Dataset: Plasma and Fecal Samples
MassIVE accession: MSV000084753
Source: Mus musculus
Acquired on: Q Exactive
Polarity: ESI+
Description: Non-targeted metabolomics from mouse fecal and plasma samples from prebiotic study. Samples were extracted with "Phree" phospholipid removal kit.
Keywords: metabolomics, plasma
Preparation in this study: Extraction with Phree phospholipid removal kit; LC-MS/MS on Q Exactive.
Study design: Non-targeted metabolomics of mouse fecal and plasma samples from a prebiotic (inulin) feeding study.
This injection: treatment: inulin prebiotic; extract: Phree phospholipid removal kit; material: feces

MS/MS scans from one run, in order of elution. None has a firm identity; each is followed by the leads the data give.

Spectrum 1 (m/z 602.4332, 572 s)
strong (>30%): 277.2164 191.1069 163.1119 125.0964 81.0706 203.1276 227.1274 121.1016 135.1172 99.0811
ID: Formula candidates: C36H61NO4P+ (score 0.21, explains 100%). Fragments with one fitting formula: 135.1172 C10H15+, 125.0964 C8H13O+, 121.1016 C9H13+, 99.0811 C6H11O+, 81.0706 C6H9+.

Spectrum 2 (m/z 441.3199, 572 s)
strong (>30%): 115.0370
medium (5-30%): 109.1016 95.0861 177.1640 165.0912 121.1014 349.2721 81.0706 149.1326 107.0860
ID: Fragments with one fitting formula: 149.1326 C11H17+, 121.1014 C9H13+, 109.1016 C8H13+, 107.0860 C8H11+, 95.0861 C7H11+, 81.0706 C6H9+.

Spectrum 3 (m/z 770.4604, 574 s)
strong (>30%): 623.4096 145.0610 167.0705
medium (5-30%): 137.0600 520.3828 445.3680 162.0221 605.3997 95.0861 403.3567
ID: Fragments with one fitting formula: 145.0610 C5H9N2O3+, 95.0861 C7H11+.

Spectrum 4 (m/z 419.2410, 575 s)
strong (>30%): 197.0812 [C10H13O4+]
medium (5-30%): 95.0862 [C7H11+] 81.0706 [C6H9+] 419.2393 [C24H35O6+ precursor] 109.1016 [C8H13+] 107.0860 [C8H11+] 231.1021 [C14H15O3+] 123.1173 [C9H15+] 93.0706 [C7H9+] 119.0862 [C9H11+]
ID: Ion C24H35O6+, likely [M+H]+ of C24H34O6; structure open. Class: Prenol lipids. (p = 0.71)

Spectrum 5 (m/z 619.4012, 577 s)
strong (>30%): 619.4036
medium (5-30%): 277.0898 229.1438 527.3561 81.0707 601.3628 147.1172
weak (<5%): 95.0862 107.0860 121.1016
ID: Formula candidates: C36H59O6S+ (score 0.21, explains 95%). Fragments with one fitting formula: 147.1172 C11H15+, 121.1016 C9H13+, 107.0860 C8H11+, 95.0862 C7H11+, 81.0707 C6H9+.

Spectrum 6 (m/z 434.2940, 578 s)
strong (>30%): 179.0375 [C6H11O4S+] 196.0641 [C6H14NO4S+] 358.2415 [C19H36NO3S+] 120.0118 [C3H6NO2S+] 122.0274 [C3H8NO2S+] 326.2693 [C19H36NO3+]
medium (5-30%): 160.0429 [C6H10NO2S+] 89.0062 [C3H5OS+] 178.0535 [C6H12NO3S+] 107.0167 [C3H7O2S+]
ID: Tentatively CCCCCCCCCCCCCCCC(=O)NC(CSCC(O)CO)C(=O)O or a related isomer (C22H43NO5S, [M+H]+). Class: Carboxylic acids and derivatives. (p = 0.51).
Ranked candidates for C22H43NO5S [M+H]+: 0.51 CCCCCCCCCCCCCCCC(=O)NC(CSCC(O)CO)C(=O)O; 0.09 CCCCCCCCCCCCCCCC(=O)NC(CSC(CO)CO)C(=O)O; 0.40 something else

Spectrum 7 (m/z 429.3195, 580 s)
strong (>30%): 429.3191 [C22H46NaO6+ precursor]
medium (5-30%): 149.0963 [C10H13O+] 115.0370 [C3H8NaO3+]
weak (<5%): 337.2712 [C19H38NaO3+] 95.0861 [C7H11+] 411.3681 81.0705 [C6H9+] 109.1017 [C8H13+] 159.1170 121.1014
ID: Ion C22H46NaO6+, likely [M+Na]+ of C22H46O6; structure open. (p = 0.73)

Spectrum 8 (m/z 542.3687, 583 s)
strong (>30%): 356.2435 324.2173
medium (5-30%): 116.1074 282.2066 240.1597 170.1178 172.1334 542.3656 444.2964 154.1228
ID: Formula candidates: C29H52NO8+ (score 0.79, explains 100%). Assuming C29H52NO8+: fragment formulas: 444.2964 C23H42NO7+, 356.2435 C19H34NO5+, 324.2173 C18H30NO4+, 282.2066 C16H28NO3+, 240.1597 C13H22NO3+, 172.1334 C9H18NO2+, 170.1178 C9H16NO2+, 154.1228 C9H16NO+, 116.1074 C6H14NO+.

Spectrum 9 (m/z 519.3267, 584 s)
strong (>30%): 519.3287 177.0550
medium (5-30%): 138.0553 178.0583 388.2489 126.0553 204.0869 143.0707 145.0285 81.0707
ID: Fragments with one fitting formula: 143.0707 C7H11O3+, 138.0553 C7H8NO2+, 126.0553 C6H8NO2+, 81.0707 C6H9+.

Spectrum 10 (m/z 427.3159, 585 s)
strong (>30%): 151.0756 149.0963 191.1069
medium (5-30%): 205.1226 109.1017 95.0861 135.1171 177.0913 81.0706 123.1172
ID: Formula candidates: C23H43N2O5+ (score 0.46, explains 100%). Fragments with one fitting formula: 135.1171 C10H15+, 123.1172 C9H15+, 109.1017 C8H13+, 95.0861 C7H11+, 81.0706 C6H9+.

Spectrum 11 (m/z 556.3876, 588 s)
strong (>30%): 142.0266 [C6H6O4+•] 89.0604 133.0862 307.2271 [C19H31O3+]
medium (5-30%): 370.2591 [C20H36NO5+] 85.1019 [C6H13+] 177.1122 320.2221 [C19H30NO3+] 173.1176 [C9H17O3+] 293.2113 [C18H29O3+]
ID: Best ion formula, uncertain: C30H54NO8+. (p = 0.70)

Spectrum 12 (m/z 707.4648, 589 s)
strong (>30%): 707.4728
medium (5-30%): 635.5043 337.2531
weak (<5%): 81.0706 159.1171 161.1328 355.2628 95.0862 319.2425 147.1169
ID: Fragments with one fitting formula: 161.1328 C12H17+, 159.1171 C12H15+, 147.1169 C11H15+, 95.0862 C7H11+, 81.0706 C6H9+.

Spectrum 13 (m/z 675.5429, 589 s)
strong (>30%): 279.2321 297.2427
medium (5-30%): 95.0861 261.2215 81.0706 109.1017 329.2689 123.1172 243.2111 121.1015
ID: Formula candidates: C38H75O9+ (score 0.54, explains 100%); C37H76N2O6P+ (score 0.17, explains 100%). Top candidate: [M+H]+ of C38H74O9. Assuming C38H75O9+: fragments: 329.2689 C19H37O4+, 297.2427 C18H33O3+, 279.2321 C18H31O2+, 261.2215 C18H29O+, 243.2111 C18H27+, 123.1172 C9H15+, 121.1015 C9H13+, 109.1017 C8H13+, 95.0861 C7H11+, 81.0706 C6H9+.

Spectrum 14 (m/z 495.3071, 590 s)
strong (>30%): 155.0105 [C3H8O5P+] 98.9847 [H4O4P+]
medium (5-30%): 173.0212 [C3H10O6P+] 229.0473 [C6H14O7P+] 95.0861 [C7H11+] 81.0706 [C6H9+] 109.1017 [C8H13+] 97.1017 [C7H13+]
weak (<5%): 83.0862 [C6H11+] 495.3120 [C24H48O8P+ precursor]
ID: Ion C24H48O8P+, likely [M+H]+ of C24H47O8P; structure open. Class: Glycerophospholipids. (p = 0.99)

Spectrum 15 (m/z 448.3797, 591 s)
strong (>30%): 137.0599
medium (5-30%): 163.0755 387.3260 177.0912 179.0374 196.0640
weak (<5%): 83.0862 97.1017 372.2569 122.0274
ID: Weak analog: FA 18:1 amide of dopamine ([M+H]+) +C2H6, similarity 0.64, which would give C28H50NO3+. Formula candidates: C28H50NO3+ (score 0.84, explains 83%). Top candidate: [M+H]+ of C28H49NO3. Assuming C28H50NO3+: fragment formulas: 387.3260 C26H43O2+, 177.0912 C11H13O2+, 163.0755 C10H11O2+, 137.0599 C8H9O2+, 97.1017 C7H13+, 83.0862 C6H11+.

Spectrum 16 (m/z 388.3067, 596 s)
strong (>30%): 279.2320 [C18H31O2+] 297.2426 [C18H33O3+] 81.0706 [C6H9+] 95.0861 [C7H11+] 261.2215 [C18H29O+] 109.1016 [C8H13+] 123.1171 [C9H15+]
medium (5-30%): 121.1015 [C9H13+] 135.1170 [C10H15+] 243.2110 [C18H27+]
ID: Ion C21H42NO5+, likely [M+NH4]+ of C21H38O5; structure open. This scan alone may not settle the call. (p = 0.83).
Ranked candidates for C21H38O5 [M+NH4]+: 0.13 CCCCCCC(CC1OC1CCCCCCCC(=O)OC)OC(C)=O; 0.87 something else

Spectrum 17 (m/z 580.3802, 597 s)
strong (>30%): 548.3567 [C29H51NNaO7+] 580.3807 [C30H55NNaO8+ precursor]
medium (5-30%): 224.1261 [C10H19NNaO3+] 81.0706 [C6H9+] 95.0862 [C7H11+] 347.2205 [C19H32NaO4+] 109.1017 [C8H13+] 97.1018 [C7H13+] 83.0862 [C6H11+]
weak (<5%): 93.0704 [C7H9+]
ID: Best ion formula, uncertain: C30H55NNaO8+. Another ion of the same compound would help confirm this. (p = 0.55)

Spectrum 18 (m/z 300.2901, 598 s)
strong (>30%): 300.2901 [C18H38NO2+ precursor] 283.2635 [C18H35O2+]
medium (5-30%): 282.2794 [C18H36NO+] 95.0862 [C7H11+] 85.1019 [C6H13+] 81.0706 [C6H9+] 109.1017 [C8H13+] 83.0862 [C6H11+] 97.1018 [C7H13+] 123.1171 [C9H15+]
ID: Likely Palmitoylethanolamide, CCCCCCCCCCCCCCCC(=O)NCCO or a close isomer (C18H37NO2, [M+H]+). Class: Organonitrogen compounds. (p = 0.76).
Ranked candidates for C18H37NO2 [M+H]+: 0.76 Palmitoylethanolamide, CCCCCCCCCCCCCCCC(=O)NCCO; 0.04 2-aminoethyl hexadecanoate, CCCCCCCCCCCCCCCC(=O)OCCN; 0.20 something else

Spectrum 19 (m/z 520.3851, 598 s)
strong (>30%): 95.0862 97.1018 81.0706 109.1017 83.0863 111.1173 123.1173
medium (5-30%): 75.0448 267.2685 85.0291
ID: Formula candidates: C27H54NO8+ (score 0.79, explains 100%). Assuming C27H54NO8+: assigned ions: 267.2685 C18H35O+, 123.1173 C9H15+, 111.1173 C8H15+, 109.1017 C8H13+, 97.1018 C7H13+, 95.0862 C7H11+, 85.0291 C4H5O2+, 83.0863 C6H11+, 81.0706 C6H9+, 75.0448 C3H7O2+.

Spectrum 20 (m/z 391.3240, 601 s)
strong (>30%): 123.0444 [C7H7O2+] 163.0755 [C10H11O2+] 149.0599 [C9H9O2+]
medium (5-30%): 137.0599 [C8H9O2+] 373.3102 [C25H41O2+] 149.0236 83.0862 [C6H11+] 391.3220 [C25H43O3+ precursor] 97.1018 [C7H13+] 359.2582
ID: Ion C25H43O3+, likely [M+H]+ of C25H42O3; structure open. (p = 0.72)

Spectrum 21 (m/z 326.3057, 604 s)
strong (>30%): 326.3058 [C20H40NO2+ precursor] 309.2791 [C20H37O2+]
medium (5-30%): 308.2947 [C20H38NO+] 95.0861 [C7H11+] 81.0706 [C6H9+] 121.1016 [C9H13+] 83.0862 [C6H11+] 97.1018 [C7H13+] 135.1171 [C10H15+] 109.1017 [C8H13+]
ID: Tentatively the lipid NAE 18:1 (C20H39NO2, [M+H]+). (p = 0.53)

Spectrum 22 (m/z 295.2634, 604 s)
strong (>30%): 245.2265 [C18H29+] 263.2371 [C18H31O+] 97.1018 [C7H13+] 95.0861 [C7H11+] 83.0862 [C6H11+] 81.0706 [C6H9+] 109.1017 [C8H13+] 149.1327 [C11H17+] 121.1016 [C9H13+] 135.1171 [C10H15+]
ID: Ion C19H35O2+, likely [M+H]+ of C19H34O2; structure open. Class: Fatty Acyls. (p = 0.83)

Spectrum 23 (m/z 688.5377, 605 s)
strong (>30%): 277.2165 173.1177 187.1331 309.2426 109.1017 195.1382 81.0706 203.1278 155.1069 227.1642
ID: Formula candidates: C38H74NO9+ (score 0.57, explains 100%). Top candidate: [M+H]+ of C38H73NO9. Assuming C38H74NO9+: main product ions: 309.2426 C19H33O3+, 277.2165 C18H29O2+, 227.1642 C13H23O3+, 203.1278 C10H19O4+, 195.1382 C12H19O2+, 187.1331 C10H19O3+, 173.1177 C9H17O3+, 155.1069 C9H15O2+, 109.1017 C8H13+, 81.0706 C6H9+.

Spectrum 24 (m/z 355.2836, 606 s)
strong (>30%): 95.0861 [C7H11+] 81.0706 [C6H9+] 263.2372 [C18H31O+] 245.2266 [C18H29+] 109.1017 [C8H13+] 337.2746 [C21H37O3+] 121.1015 [C9H13+] 123.1172 [C9H15+] 133.1014 [C10H13+] 83.0862 [C6H11+]
ID: Ion C21H39O4+, likely [M+H]+ of C21H38O4; structure open. (p = 0.95)

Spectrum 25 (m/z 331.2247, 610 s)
strong (>30%): 331.2244 [C19H32NaO3+ precursor] 313.2740
medium (5-30%): 95.0861 [C7H11+] 85.1019 [C6H13+] 81.0706 [C6H9+] 109.1017 [C8H13+] 83.0862 [C6H11+] 239.2371 [C16H31O+] 97.1017 [C7H13+] 123.1172 [C9H15+]
ID: Composition C19H32NaO3+; not identified further. Another ion of the same compound would help confirm this. (p = 0.98)

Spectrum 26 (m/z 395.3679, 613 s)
strong (>30%): 395.3682 [C29H47+ precursor] 145.1013 [C11H13+] 159.1170 [C12H15+] 81.0705 [C6H9+] 133.1014 [C10H13+]
medium (5-30%): 147.1170 [C11H15+] 95.0861 [C7H11+] 105.0704 [C8H9+] 173.1327 [C13H17+] 109.1016 [C8H13+]
ID: Best ion formula, uncertain: C29H47+. Class: Steroids and steroid derivatives. (p = 0.88).
Ranked candidates: 0.19 Ikshusterol, CCC(CCC(C)C1CCC2C3C(O)C=C4CC(O)CCC4(C)C3CCC12C)C(C)C as [M+H-2H2O]+; 0.04 Stigmast-4-ene-3,6-diol, CCC(CCC(C)C1CCC2C3CC(O)C4=CC(O)CCC4(C)C3CCC12C)C(C)C as [M+H-2H2O]+; 0.04 CCC(CCC(C)C1CCC2C3C=CC4=CC=CCC4(C)C3CCC12C)C(C)C as [M+H]+; 0.73 something else

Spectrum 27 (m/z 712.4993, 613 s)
strong (>30%): 526.3746 [C29H52NO7+] 307.2270 [C19H31O3+]
medium (5-30%): 142.1229 [C8H16NO+] 170.1178 [C9H16NO2+] 228.1597 [C12H22NO3+] 173.1176 [C9H17O3+] 193.1227 [C12H17O2+] 125.0965 [C8H13O+] 139.1120 [C9H15O+] 275.2008 [C18H27O2+]
ID: Best ion formula, uncertain: C39H70NO10+. (p = 0.87)

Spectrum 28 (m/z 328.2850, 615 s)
strong (>30%): 279.2319 [C18H31O2+]
medium (5-30%): 95.0861 [C7H11+] 81.0705 [C6H9+] 311.2580 [C19H35O3+] 261.2213 [C18H29O+] 121.1015 [C9H13+] 139.1118 [C9H15O+] 109.1016 [C8H13+] 107.0860 [C8H11+] 123.1171 [C9H15+]
ID: Ion C19H38NO3+, likely [M+NH4]+ of C19H34O3; structure open. (p = 0.91)

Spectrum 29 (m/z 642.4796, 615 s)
strong (>30%): 103.0395 [C4H7O3+] 89.0603 [C4H9O2+]
medium (5-30%): 601.4086 133.0861 [C6H13O3+] 85.1019 [C6H13+] 87.0447 [C4H7O2+] 123.0443 [C7H7O2+] 103.0759 [C5H11O2+] 417.3364 97.1018 [C7H13+]
ID: Tentatively CCCCCCCCCCCCCCOCCOCCOCCOCCOCCOCCOCCOCCOCC(=O)O or a related isomer (C32H64O11, [M+NH4]+). This scan alone may not settle the call. (p = 0.53).
Ranked candidates for C32H64O11 [M+NH4]+: 0.53 CCCCCCCCCCCCCCOCCOCCOCCOCCOCCOCCOCCOCCOCC(=O)O; 0.47 something else

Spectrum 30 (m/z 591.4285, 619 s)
strong (>30%): 411.3626 [C29H47O+]
medium (5-30%): 429.3731 [C29H49O2+] 81.0706 [C6H9+]
weak (<5%): 95.0861 573.3719 83.0862 85.0291 157.1016 299.1469 109.1016
ID: Tentatively CCC(CCC(C)C1CCC2C3C(=O)C=C4CC(OC5OC(CO)C(O)C(O)C5O)CCC4(C)C3CCC12C)C(C)C or a related isomer (C35H58O7, [M+H]+). Class: Steroids and steroid derivatives. (p = 0.66).
Ranked candidates for C35H58O7 [M+H]+: 0.66 CCC(CCC(C)C1CCC2C3C(=O)C=C4CC(OC5OC(CO)C(O)C(O)C5O)CCC4(C)C3CCC12C)C(C)C; 0.34 something else
